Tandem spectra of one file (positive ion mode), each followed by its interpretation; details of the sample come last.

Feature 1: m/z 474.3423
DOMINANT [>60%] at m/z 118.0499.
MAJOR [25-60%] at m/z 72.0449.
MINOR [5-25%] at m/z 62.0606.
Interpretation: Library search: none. Formula candidates: C25H48NO7+ (71% of fragment height). Under C25H48NO7+: peaks explained: 118.0499 C4H8NO3+, 72.0449 C3H6NO+, 62.0606 C2H8NO+. RT 5.6 min.

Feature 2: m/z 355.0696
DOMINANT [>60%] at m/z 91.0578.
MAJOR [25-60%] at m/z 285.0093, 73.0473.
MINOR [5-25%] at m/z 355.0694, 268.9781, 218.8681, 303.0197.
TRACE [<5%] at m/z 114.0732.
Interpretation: Likely siloxane background ion. Estimated probability 0.95. RT 6.3 min.

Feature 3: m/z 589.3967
DOMINANT [>60%] at m/z 589.3954 [precursor].
MINOR [5-25%] at m/z 289.1366 [C16H21N2OS+], 477.2692, 250.1004 [C12H16N3OS+], 306.1627 [C16H24N3OS+], 421.2095 [C21H33N4OS2+ loss of C12H24], 533.3336 [C29H49N4OS2+ loss of C4H8], 233.0746 [C12H13N2OS+], 231.0979 [C10H19N2S2+], 57.0706 [C4H9+].
TRACE [<5%] at m/z 118.9735 [C2H3N2S2+], 309.0820, 247.1806 [C15H23N2O+], 193.8022.
Interpretation: Tentatively CCCCCCCCSc1nc(Nc2cc(C(C)(C)C)c(O)c(C(C)(C)C)c2)nc(SCCCCCCCC)n1 (C33H56N4OS2, [M+H]+). Estimated probability 0.69. RT 7.4 min.
Candidates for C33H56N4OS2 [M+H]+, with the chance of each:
0.69 CCCCCCCCSc1nc(Nc2cc(C(C)(C)C)c(O)c(C(C)(C)C)c2)nc(SCCCCCCCC)n1
0.31 something else

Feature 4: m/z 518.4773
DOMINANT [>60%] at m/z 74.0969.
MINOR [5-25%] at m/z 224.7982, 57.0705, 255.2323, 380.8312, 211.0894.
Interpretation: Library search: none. Formula candidates: C30H64NO5+ (64% of fragment height). Low-mass fragments fit 74.0969 C4H12N+, 57.0705 C4H9+. RT 7.1 min.

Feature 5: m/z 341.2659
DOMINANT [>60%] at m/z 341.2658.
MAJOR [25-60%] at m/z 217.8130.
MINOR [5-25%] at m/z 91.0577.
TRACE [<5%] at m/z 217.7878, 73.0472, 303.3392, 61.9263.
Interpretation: Ion formula C18H38NaO4+; adduct and structure open. This ion alone may not settle the call. RT 5.9 min.

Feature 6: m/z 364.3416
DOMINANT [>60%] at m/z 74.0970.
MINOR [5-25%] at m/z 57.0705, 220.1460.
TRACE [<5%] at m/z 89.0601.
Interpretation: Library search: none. Formula: undetermined. Low-mass fragments fit 74.0970 C4H12N+, 57.0705 C4H9+. RT 7.2 min.

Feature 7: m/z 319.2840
DOMINANT [>60%] at m/z 89.0601.
MAJOR [25-60%] at m/z 57.0705 [C4H9+], 217.7816, 71.0862 [C5H11+].
MINOR [5-25%] at m/z 217.7549, 85.1017 [C6H13+], 151.0960 [C6H15O4+ loss of C12H24], 303.3272, 107.0703 [C4H11O3+], 133.0855.
Interpretation: [M+H]+ of C18H38O4; probably Triethylene Glycol Monododecyl Ether, CCCCCCCCCCCCOCCOCCOCCO or a near isomer. Class: Organooxygen compounds. Estimated probability 0.75. RT 7.3 min.
Candidates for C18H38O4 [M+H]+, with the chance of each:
0.75 Triethylene Glycol Monododecyl Ether, CCCCCCCCCCCCOCCOCCOCCO
0.25 something else

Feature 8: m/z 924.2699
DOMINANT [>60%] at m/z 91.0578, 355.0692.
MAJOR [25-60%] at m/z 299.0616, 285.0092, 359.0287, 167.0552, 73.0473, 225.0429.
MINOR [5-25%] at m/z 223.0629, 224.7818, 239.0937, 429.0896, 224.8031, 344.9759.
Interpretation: Likely siloxane background ion. Estimated probability 0.95. RT 7.1 min.

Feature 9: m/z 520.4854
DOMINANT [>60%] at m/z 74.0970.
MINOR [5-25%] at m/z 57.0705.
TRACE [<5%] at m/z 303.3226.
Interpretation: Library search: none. Formula candidates: C37H62N+ (55% of fragment height). Low-mass fragments fit 74.0970 C4H12N+, 57.0705 C4H9+. RT 6.3 min.

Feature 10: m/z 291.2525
DOMINANT [>60%] at m/z 89.0601.
MAJOR [25-60%] at m/z 57.0705 [C4H9+], 71.0861 [C5H11+], 85.1016 [C6H13+], 219.0408.
MINOR [5-25%] at m/z 133.0853, 151.0955, 107.0700 [C4H11O3+ loss of C12H24O].
Interpretation: Tentatively 2-[2-(2-decoxyethoxy)ethoxy]ethanol, CCCCCCCCCCOCCOCCOCCO or a related isomer (C16H34O4, [M+H]+). Class: Organooxygen compounds. Estimated probability 0.53. RT 7.0 min.
Candidates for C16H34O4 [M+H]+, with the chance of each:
0.53 2-[2-(2-decoxyethoxy)ethoxy]ethanol, CCCCCCCCCCOCCOCCOCCO
0.04 2-[2-(2-decan-2-yloxyethoxy)ethoxy]ethanol, CCCCCCCCC(C)OCCOCCOCCO
0.43 something else

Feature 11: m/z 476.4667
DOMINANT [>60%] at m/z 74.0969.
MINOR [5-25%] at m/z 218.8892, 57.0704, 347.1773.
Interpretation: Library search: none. Formula: undetermined. Low-mass fragments fit 74.0969 C4H12N+, 57.0704 C4H9+. RT 7.0 min.

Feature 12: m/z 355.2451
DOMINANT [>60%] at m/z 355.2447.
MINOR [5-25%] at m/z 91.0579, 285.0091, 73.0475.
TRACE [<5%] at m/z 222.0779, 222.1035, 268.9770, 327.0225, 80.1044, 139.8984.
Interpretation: Likely siloxane background ion. Estimated probability 0.95. RT 5.9 min.

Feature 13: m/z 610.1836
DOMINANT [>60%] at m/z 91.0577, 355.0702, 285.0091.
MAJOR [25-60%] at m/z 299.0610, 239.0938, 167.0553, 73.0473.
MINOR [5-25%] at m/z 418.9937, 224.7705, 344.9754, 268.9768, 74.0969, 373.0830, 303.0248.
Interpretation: Likely siloxane background ion. Estimated probability 0.95. RT 5.6 min.

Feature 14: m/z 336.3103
DOMINANT [>60%] at m/z 89.0601.
MAJOR [25-60%] at m/z 57.0705 [C4H9+], 151.0965 [C6H15O4+ loss of C12H27N], 71.0861 [C5H11+].
MINOR [5-25%] at m/z 85.1017 [C6H13+], 133.0860, 107.0702 [C4H11O3+].
Interpretation: [M+NH4]+ of C18H38O4; probably Triethylene Glycol Monododecyl Ether, CCCCCCCCCCCCOCCOCCOCCO or a near isomer. Estimated probability 0.79. RT 6.1 min.
Candidates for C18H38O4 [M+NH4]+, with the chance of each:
0.79 Triethylene Glycol Monododecyl Ether, CCCCCCCCCCCCOCCOCCOCCO
0.03 2-[2-[2-(10-methylundecoxy)ethoxy]ethoxy]ethanol, CC(C)CCCCCCCCCOCCOCCOCCO
0.18 something else

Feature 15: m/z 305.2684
DOMINANT [>60%] at m/z 89.0601, 57.0705 [C4H9+].
MAJOR [25-60%] at m/z 71.0861 [C5H11+], 85.1016 [C6H13+].
MINOR [5-25%] at m/z 151.0966 [C6H15O4+ loss of C11H22], 80.0499, 221.8696, 133.0858, 221.8445, 107.0704 [C4H11O3+ loss of C13H26O], 305.2657 [precursor], 90.9771, 192.0447, 106.0372.
Interpretation: Tentatively 2-[2-(2-undecoxyethoxy)ethoxy]ethanol, CCCCCCCCCCCOCCOCCOCCO or a related isomer (C17H36O4, [M+H]+). Estimated probability 0.69. RT 6.3 min.
Candidates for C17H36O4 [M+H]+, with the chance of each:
0.69 2-[2-(2-undecoxyethoxy)ethoxy]ethanol, CCCCCCCCCCCOCCOCCOCCO
0.04 2-[2-[2-(2-methyldecoxy)ethoxy]ethoxy]ethanol, CCCCCCCCC(C)COCCOCCOCCO
0.27 something else

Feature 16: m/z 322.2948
DOMINANT [>60%] at m/z 89.0601.
MAJOR [25-60%] at m/z 57.0706 [C4H9+], 151.0966 [C6H15O4+ loss of C11H25N], 71.0861 [C5H11+], 85.1016 [C6H13+], 217.7830.
MINOR [5-25%] at m/z 299.0616, 217.7557, 133.0857, 107.0703 [C4H11O3+], 303.3260.
TRACE [<5%] at m/z 80.9483.
Interpretation: [M+NH4]+ of C17H36O4; probably 2-[2-(2-undecoxyethoxy)ethoxy]ethanol, CCCCCCCCCCCOCCOCCOCCO or a near isomer. Class: Organooxygen compounds. Estimated probability 0.70. RT 5.9 min.
Candidates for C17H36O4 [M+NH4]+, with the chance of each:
0.70 2-[2-(2-undecoxyethoxy)ethoxy]ethanol, CCCCCCCCCCCOCCOCCOCCO
0.30 something else

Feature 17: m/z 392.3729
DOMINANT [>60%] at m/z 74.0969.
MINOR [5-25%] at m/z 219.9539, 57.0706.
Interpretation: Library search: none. Formula: undetermined. Low-mass fragments fit 74.0969 C4H12N+, 57.0706 C4H9+. RT 5.9 min.

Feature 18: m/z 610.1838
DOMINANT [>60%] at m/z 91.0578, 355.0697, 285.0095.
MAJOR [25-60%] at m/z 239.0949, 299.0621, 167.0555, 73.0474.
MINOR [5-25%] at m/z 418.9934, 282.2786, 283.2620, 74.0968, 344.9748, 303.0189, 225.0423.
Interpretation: Likely siloxane background ion. Estimated probability 0.95. RT 6.2 min.

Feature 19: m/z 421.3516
DOMINANT [>60%] at m/z 89.0602.
MAJOR [25-60%] at m/z 133.0861.
MINOR [5-25%] at m/z 74.0969, 224.1330, 80.9482, 149.0183, 57.0707 [C4H9+], 90.9772, 245.1063, 180.1604.
Interpretation: Likely formula C23H48O6 ([M+H]+, ion C23H49O6+). This scan alone may not settle the call. Estimated probability 0.92. RT 6.1 min.
Candidates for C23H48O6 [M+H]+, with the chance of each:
0.43 2-[2-[2-[2-(2-tridecoxyethoxy)ethoxy]ethoxy]ethoxy]ethanol, CCCCCCCCCCCCCOCCOCCOCCOCCOCCO
0.57 something else

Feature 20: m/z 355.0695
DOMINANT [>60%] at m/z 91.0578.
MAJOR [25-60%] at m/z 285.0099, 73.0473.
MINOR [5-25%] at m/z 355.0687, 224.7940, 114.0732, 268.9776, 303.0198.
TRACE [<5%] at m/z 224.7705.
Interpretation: Likely siloxane background ion. Estimated probability 0.95. RT 7.2 min.

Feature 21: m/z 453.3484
DOMINANT [>60%] at m/z 159.0205 [C6H8O3P+].
MAJOR [25-60%] at m/z 215.0828 [C10H16O3P+], 57.0706 [C4H9+].
MINOR [5-25%] at m/z 223.0466, 223.0200, 71.0861 [C5H11+], 133.0838, 82.0949.
TRACE [<5%] at m/z 137.9838.
Interpretation: Tentative composition C27H50O3P+. Estimated probability 0.51. RT 7.3 min.
Candidates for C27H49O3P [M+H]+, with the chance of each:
0.12 CCCCCCCCCCCOP(OCCCCCCCCCC)Oc1ccccc1 (in silico)
0.88 something else

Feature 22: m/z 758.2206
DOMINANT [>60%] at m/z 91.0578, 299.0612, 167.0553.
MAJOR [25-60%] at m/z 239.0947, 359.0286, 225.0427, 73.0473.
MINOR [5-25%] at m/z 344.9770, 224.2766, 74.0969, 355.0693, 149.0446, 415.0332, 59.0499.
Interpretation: Likely siloxane background ion. Estimated probability 0.95. RT 6.5 min.

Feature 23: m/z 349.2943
DOMINANT [>60%] at m/z 89.0602.
MAJOR [25-60%] at m/z 57.0706 [C4H9+], 71.0861 [C5H11+], 133.0859.
MINOR [5-25%] at m/z 85.1016 [C6H13+], 225.0041, 195.1217, 107.0704 [C4H11O3+].
Interpretation: [M+H]+ of C19H40O5; probably 2-[2-[2-(2-undecoxyethoxy)ethoxy]ethoxy]ethanol, CCCCCCCCCCCOCCOCCOCCOCCO or a near isomer. Class: Organooxygen compounds. Estimated probability 0.72. RT 5.8 min.
Candidates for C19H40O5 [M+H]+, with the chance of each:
0.72 2-[2-[2-(2-undecoxyethoxy)ethoxy]ethoxy]ethanol, CCCCCCCCCCCOCCOCCOCCOCCO
0.28 something else

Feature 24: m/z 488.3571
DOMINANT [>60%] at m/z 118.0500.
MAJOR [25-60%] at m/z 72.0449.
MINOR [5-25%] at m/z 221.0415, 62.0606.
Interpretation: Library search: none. Formula candidates: C26H50NO7+ (79% of fragment height). Under C26H50NO7+: main product ions: 118.0500 C4H8NO3+, 72.0449 C3H6NO+, 62.0606 C2H8NO+. RT 5.8 min.

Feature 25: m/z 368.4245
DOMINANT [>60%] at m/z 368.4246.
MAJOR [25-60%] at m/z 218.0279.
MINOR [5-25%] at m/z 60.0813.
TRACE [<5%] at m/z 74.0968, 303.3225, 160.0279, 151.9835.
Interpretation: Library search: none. Formula: undetermined. Low-mass fragments fit 74.0968 C4H12N+, 60.0813 C3H10N+. RT 7.0 min.

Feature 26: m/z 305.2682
DOMINANT [>60%] at m/z 89.0602, 57.0705 [C4H9+], 71.0861 [C5H11+].
MAJOR [25-60%] at m/z 85.1016 [C6H13+].
MINOR [5-25%] at m/z 224.7779, 133.0860, 151.0969 [C6H15O4+ loss of C11H22], 224.7999, 64.9518, 51.9664, 114.0070, 65.8967.
Interpretation: Tentatively 2-[2-(2-undecoxyethoxy)ethoxy]ethanol, CCCCCCCCCCCOCCOCCOCCO or a related isomer (C17H36O4, [M+H]+). Estimated probability 0.69. RT 6.9 min.
Candidates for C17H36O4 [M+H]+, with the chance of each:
0.69 2-[2-(2-undecoxyethoxy)ethoxy]ethanol, CCCCCCCCCCCOCCOCCOCCO
0.04 2-[2-[2-(2-methyldecoxy)ethoxy]ethoxy]ethanol, CCCCCCCCC(C)COCCOCCOCCO
0.27 something else

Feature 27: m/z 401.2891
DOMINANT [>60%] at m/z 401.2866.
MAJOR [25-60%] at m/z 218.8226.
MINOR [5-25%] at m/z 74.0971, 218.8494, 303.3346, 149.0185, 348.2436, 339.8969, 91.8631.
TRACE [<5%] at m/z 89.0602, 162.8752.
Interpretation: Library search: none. Formula: undetermined. Low-mass fragments fit 89.0602 C4H9O2+, 74.0971 C4H12N+. RT 5.7 min.

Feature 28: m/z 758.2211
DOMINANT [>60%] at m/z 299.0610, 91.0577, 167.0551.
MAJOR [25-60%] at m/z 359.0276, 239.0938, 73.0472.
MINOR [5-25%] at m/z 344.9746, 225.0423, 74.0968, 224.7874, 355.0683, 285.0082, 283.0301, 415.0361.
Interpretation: Likely siloxane background ion. Estimated probability 0.95. RT 7.2 min.

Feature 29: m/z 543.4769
DOMINANT [>60%] at m/z 95.0858 [C7H11+], 177.1636 [C13H21+], 217.9307.
MAJOR [25-60%] at m/z 109.1013 [C8H13+], 81.0704 [C6H9+], 163.1485 [C12H19+], 123.1169 [C9H15+], 135.1167 [C10H15+], 149.1323 [C11H17+], 121.1011 [C9H13+], 107.0857 [C8H11+], 137.1333 [C10H17+], 151.1486 [C11H19+], 83.0858 [C6H11+].
Interpretation: Tentative composition C36H63O3+. Estimated probability 0.81. RT 5.8 min.

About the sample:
MS platform: Q Exactive HF
Sample: run type: blank; method: Q Exactive HF
Project: 20220524 ChemProp2 Xenobiotic Metabolism Experiment 2
Repository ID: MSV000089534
